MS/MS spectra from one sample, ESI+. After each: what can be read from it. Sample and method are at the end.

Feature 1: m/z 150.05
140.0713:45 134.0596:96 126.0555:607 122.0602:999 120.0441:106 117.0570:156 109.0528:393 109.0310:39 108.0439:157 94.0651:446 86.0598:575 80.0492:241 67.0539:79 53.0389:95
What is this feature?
No formula scored well. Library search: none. Retention 456 s.

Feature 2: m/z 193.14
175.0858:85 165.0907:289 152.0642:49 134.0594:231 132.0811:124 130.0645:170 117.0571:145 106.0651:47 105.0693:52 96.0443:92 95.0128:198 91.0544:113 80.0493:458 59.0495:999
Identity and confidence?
No formula scored well. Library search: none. Retention 453 s.

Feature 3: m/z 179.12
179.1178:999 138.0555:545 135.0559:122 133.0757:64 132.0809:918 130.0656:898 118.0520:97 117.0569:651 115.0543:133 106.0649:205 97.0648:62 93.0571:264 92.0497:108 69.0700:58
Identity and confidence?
Fragments with one fitting formula: 132.0809 C9H10N+, 92.0497 C6H6N+. No formula scored well. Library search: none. Retention 452 s.

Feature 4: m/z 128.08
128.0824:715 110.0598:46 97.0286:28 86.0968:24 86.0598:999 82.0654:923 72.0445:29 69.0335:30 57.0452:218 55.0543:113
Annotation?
Fragments with one fitting formula: 86.0598 C4H8NO+, 55.0543 C4H7+. No formula scored well. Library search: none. Retention 454 s.

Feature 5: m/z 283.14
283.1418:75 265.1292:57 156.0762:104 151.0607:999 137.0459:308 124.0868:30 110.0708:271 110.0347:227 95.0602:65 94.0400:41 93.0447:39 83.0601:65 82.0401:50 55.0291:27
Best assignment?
Fragments with one fitting formula: 137.0459 C5H5N4O+, 110.0708 C5H8N3+, 110.0347 C4H4N3O+, 95.0602 C5H7N2+, 83.0601 C4H7N2+, 82.0401 C3H4N3+. No formula scored well. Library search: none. Retention 462 s.

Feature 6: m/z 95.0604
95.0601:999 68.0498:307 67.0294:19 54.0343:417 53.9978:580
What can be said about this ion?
Fragments with one fitting formula: 68.0498 C4H6N+, 54.0343 C3H4N+. No formula scored well. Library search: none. Retention 461 s.

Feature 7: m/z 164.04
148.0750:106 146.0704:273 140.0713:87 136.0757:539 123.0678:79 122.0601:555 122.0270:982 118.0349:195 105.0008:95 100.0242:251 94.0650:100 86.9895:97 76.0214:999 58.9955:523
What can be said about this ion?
No formula scored well. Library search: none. Retention 456 s.

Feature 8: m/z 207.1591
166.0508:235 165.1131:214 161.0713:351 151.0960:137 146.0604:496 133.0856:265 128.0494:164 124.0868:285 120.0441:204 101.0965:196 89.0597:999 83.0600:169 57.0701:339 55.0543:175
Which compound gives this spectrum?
Fragments with one fitting formula: 165.1131 C8H13N4+, 133.0856 C6H13O3+, 124.0868 C6H10N3+, 101.0965 C6H13O+, 89.0597 C4H9O2+, 83.0600 C4H7N2+, 57.0701 C4H9+. No formula scored well. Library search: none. Retention 460 s.

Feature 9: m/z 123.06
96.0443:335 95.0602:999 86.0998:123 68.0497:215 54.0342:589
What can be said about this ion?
No formula scored well. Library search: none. Retention 456 s.

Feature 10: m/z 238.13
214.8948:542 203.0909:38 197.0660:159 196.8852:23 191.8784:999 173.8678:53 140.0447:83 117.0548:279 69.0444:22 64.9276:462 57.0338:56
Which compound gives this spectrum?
Fragments with one fitting formula: 117.0548 C5H9O3+, 57.0338 C3H5O+. No formula scored well. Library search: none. Retention 457 s.

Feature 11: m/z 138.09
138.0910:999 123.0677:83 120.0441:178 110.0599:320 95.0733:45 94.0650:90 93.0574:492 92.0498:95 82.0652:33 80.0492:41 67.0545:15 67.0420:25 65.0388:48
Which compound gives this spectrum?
Fragments with one fitting formula: 110.0599 C6H8NO+, 94.0650 C6H8N+, 92.0498 C6H6N+, 82.0652 C5H8N+, 80.0492 C5H6N+, 65.0388 C5H5+. No formula scored well. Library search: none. Retention 453 s.

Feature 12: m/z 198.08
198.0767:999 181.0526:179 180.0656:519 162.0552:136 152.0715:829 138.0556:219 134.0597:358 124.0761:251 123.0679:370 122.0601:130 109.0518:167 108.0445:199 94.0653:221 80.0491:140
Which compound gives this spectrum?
Fragments with one fitting formula: 94.0653 C6H8N+, 80.0491 C5H6N+. No formula scored well. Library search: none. Retention 458 s.

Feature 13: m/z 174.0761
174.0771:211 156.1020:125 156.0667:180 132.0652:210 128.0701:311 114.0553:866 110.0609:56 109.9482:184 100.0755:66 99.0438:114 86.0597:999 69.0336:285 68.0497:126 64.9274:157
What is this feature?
Fragments with one fitting formula: 132.0652 C5H10NO3+, 114.0553 C5H8NO2+, 100.0755 C5H10NO+, 99.0438 C5H7O2+, 86.0597 C4H8NO+, 69.0336 C4H5O+, 68.0497 C4H6N+. No formula scored well. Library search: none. Retention 459 s.

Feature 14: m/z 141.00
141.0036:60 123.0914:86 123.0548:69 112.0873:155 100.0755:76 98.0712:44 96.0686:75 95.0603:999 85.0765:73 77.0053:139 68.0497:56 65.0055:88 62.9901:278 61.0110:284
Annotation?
No formula scored well. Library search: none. Retention 452 s.

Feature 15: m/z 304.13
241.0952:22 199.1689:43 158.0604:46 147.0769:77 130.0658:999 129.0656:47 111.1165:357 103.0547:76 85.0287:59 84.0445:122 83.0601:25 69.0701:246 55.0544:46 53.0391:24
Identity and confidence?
Fragments with one fitting formula: 111.1165 C8H15+, 103.0547 C8H7+, 85.0287 C4H5O2+, 84.0445 C4H6NO+, 69.0701 C5H9+. No formula scored well. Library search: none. Retention 462 s.

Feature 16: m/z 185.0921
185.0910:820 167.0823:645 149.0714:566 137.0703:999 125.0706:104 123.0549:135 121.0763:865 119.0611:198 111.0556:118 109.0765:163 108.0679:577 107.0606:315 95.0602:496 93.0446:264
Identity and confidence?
Fragments with one fitting formula: 125.0706 C6H9N2O+, 123.0549 C6H7N2O+, 121.0763 C7H9N2+, 111.0556 C5H7N2O+, 107.0606 C6H7N2+, 95.0602 C5H7N2+, 93.0446 C5H5N2+. No formula scored well. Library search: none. Retention 458 s.

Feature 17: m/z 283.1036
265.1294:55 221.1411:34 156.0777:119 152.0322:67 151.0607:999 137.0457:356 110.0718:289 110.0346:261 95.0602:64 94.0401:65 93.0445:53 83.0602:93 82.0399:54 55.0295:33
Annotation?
Fragments with one fitting formula: 137.0457 C5H5N4O+, 110.0346 C4H4N3O+, 95.0602 C5H7N2+, 94.0401 C4H4N3+, 93.0445 C5H5N2+, 83.0602 C4H7N2+, 82.0399 C3H4N3+. No formula scored well. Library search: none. Retention 457 s.

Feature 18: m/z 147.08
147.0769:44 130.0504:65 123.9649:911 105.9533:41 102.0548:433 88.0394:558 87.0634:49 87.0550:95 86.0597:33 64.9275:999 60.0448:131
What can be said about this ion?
No formula scored well. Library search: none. Retention 456 s.

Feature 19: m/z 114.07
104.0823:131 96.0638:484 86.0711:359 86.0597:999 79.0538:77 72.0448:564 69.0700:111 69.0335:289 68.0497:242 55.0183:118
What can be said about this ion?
No formula scored well. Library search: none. Retention 457 s.

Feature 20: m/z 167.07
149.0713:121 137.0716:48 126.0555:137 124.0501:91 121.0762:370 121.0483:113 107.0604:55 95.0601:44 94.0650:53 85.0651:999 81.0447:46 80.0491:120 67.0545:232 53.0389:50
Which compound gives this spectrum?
Fragments with one fitting formula: 121.0762 C7H9N2+, 107.0604 C6H7N2+, 94.0650 C6H8N+, 85.0651 C5H9O+, 67.0545 C5H7+. No formula scored well. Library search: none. Retention 462 s.

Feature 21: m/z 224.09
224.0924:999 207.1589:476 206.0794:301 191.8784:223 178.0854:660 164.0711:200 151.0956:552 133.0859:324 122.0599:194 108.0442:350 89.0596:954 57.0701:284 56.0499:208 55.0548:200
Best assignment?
Fragments with one fitting formula: 133.0859 C6H13O3+, 122.0599 C7H8NO+, 108.0442 C6H6NO+, 89.0596 C4H9O2+, 57.0701 C4H9+, 56.0499 C3H6N+. No formula scored well. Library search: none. Retention 454 s.

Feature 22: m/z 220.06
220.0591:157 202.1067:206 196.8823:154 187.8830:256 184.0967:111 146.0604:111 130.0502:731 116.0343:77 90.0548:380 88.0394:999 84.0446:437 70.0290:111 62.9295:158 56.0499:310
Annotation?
Fragments with one fitting formula: 130.0502 C5H8NO3+, 116.0343 C4H6NO3+, 88.0394 C3H6NO2+, 84.0446 C4H6NO+, 70.0290 C3H4NO+, 56.0499 C3H6N+. No formula scored well. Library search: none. Retention 461 s.

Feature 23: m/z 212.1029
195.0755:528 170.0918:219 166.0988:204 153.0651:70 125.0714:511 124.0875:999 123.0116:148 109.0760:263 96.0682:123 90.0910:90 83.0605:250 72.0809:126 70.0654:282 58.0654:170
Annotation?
Fragments with one fitting formula: 125.0714 C6H9N2O+, 109.0760 C6H9N2+, 90.0910 C4H12NO+, 83.0605 C4H7N2+, 72.0809 C4H10N+, 70.0654 C4H8N+, 58.0654 C3H8N+. No formula scored well. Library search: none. Retention 458 s.

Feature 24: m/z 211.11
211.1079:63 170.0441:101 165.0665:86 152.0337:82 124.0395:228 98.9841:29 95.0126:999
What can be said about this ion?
No formula scored well. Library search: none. Retention 453 s.

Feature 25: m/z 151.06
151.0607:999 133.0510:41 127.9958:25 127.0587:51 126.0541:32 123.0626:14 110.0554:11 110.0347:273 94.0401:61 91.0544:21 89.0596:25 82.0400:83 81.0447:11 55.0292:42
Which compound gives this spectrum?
Fragments with one fitting formula: 133.0510 C6H5N4+, 110.0347 C4H4N3O+, 94.0401 C4H4N3+, 89.0596 C4H9O2+, 82.0400 C3H4N3+, 55.0292 C2H3N2+. No formula scored well. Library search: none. Retention 461 s.

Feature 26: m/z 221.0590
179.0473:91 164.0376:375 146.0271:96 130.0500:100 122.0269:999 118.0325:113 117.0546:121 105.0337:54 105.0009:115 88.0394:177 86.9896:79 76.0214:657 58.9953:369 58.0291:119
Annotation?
Fragments with one fitting formula: 130.0500 C5H8NO3+, 117.0546 C5H9O3+, 88.0394 C3H6NO2+, 58.0291 C2H4NO+. No formula scored well. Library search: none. Retention 461 s.

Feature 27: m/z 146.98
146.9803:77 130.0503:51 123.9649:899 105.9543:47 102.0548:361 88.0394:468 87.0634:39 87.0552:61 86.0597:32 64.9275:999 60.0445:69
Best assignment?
No formula scored well. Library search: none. Retention 456 s.

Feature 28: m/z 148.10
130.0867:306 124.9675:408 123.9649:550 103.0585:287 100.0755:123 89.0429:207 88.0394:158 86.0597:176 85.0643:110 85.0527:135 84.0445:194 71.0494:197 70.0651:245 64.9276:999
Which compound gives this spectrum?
No formula scored well. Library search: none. Retention 459 s.

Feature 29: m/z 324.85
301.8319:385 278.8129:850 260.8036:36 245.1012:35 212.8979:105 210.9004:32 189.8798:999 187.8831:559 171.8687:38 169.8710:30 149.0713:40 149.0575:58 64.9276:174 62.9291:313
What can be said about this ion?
Likely inorganic or metal-containing ion. (p = 0.80). Retention 460 s.

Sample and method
Species: Homo sapiens
Mass spectrometer: Q Exactive
Study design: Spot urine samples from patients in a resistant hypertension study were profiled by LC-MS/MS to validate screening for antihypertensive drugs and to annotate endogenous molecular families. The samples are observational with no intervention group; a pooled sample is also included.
Sample metadata: method: pHILIC, Q Exactive, positive mode MS/MS; clinical group: resistant hypertension patients; extract: chloroform/methanol/water (1:3:1); material: urine; smoking: Smoker
Study: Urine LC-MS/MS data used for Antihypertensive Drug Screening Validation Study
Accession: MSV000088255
